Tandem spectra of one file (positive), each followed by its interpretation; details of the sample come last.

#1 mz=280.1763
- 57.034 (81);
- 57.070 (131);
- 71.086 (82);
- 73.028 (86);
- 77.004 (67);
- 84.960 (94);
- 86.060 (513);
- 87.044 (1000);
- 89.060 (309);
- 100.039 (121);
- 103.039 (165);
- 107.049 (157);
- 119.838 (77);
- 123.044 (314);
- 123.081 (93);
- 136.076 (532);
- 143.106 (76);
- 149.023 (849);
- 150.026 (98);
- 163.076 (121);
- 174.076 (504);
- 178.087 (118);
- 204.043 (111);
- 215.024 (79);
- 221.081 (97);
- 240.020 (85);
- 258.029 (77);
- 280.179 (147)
Ion C12H26NO6+, likely [M+H]+ of C12H25NO6; structure open. A better scan would help confirm this. Retention 1.4 min.
Chance of each structure for C12H25NO6 [M+H]+: 29% NCCCC(=O)OCCOCCOCCOCCO | 7% CC(=O)NCCOCCOCCOCCOCCO (in silico) | 4% 4-[2-[2-[2-(2-hydroxyethoxy)ethoxy]ethoxy]ethoxy]butanamide, NC(=O)CCCOCCOCCOCCOCCO | 60% something else
Assigned peaks: 178.087: C10H12NO2+ | 163.076: C10H11O2+ | 136.076: C8H10NO+ | 123.081: C8H11O+ | 123.044: C7H7O2+ | 107.049: C7H7O+ | 103.039: C4H7O3+ | 100.039: C4H6NO2+ | 89.060: C4H9O2+ | 87.044: C4H7O2+ | 86.060: C4H8NO+ | 73.028: C3H5O2+ | 71.086: C5H11+ | 57.070: C4H9+ | 57.034: C3H5O+

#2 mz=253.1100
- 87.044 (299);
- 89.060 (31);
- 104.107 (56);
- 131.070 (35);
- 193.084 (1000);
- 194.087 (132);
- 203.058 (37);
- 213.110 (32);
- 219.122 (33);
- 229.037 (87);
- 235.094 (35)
By mass alone: 87.044 C4H7O2+. No confident formula. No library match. Retention 1.4 min.

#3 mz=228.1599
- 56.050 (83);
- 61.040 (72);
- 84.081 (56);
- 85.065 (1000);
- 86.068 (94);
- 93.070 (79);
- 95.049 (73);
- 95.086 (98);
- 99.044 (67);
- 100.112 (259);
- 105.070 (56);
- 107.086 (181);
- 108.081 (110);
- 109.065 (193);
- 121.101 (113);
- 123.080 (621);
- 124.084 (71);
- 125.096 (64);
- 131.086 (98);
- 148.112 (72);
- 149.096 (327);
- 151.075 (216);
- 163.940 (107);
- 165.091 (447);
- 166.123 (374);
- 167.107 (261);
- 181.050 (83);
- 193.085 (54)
Best ion formula, uncertain: C12H22NO3+. Retention 1.4 min.
Assigned peaks: 167.107: C10H15O2+ | 166.123: C10H16NO+ | 165.091: C10H13O2+ | 151.075: C9H11O2+ | 149.096: C10H13O+ | 148.112: C10H14N+ | 131.086: C10H11+ | 125.096: C8H13O+ | 123.080: C8H11O+ | 121.101: C9H13+ | 109.065: C7H9O+ | 108.081: C7H10N+ | 107.086: C8H11+ | 105.070: C8H9+ | 100.112: C6H14N+ | 99.044: C5H7O2+ | 95.086: C7H11+ | 95.049: C6H7O+ | 93.070: C7H9+ | 85.065: C5H9O+ | 84.081: C5H10N+ | 56.050: C3H6N+

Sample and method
Organism: Homo sapiens
Mass spectrometer: Q Exactive
Sample metadata: time: day 4; extract: ethanol-water (9:1); material: feces; method: C18 reverse phase, positive ESI, Q Exactive
Accession: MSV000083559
